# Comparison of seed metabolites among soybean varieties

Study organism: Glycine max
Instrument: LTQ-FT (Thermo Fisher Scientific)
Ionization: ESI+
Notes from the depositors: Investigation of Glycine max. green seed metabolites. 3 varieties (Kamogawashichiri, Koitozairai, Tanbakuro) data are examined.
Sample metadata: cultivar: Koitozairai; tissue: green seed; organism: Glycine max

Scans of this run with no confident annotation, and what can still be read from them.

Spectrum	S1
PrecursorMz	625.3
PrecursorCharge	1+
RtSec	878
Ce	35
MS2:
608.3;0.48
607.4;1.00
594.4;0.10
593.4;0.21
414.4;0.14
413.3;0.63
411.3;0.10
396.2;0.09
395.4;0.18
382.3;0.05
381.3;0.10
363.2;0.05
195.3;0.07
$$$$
Ion formula probably C38H41O8+. The call may need more than this one scan.

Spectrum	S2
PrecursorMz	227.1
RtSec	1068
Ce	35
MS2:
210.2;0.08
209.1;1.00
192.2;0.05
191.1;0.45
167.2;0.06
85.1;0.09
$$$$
Ion formula probably C12H19O4+. The call may need more than this one scan.

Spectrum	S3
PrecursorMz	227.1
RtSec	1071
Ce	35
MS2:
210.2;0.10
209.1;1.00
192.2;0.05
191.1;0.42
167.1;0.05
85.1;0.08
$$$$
Ion formula probably C12H19O4+. The call may need more than this one scan.
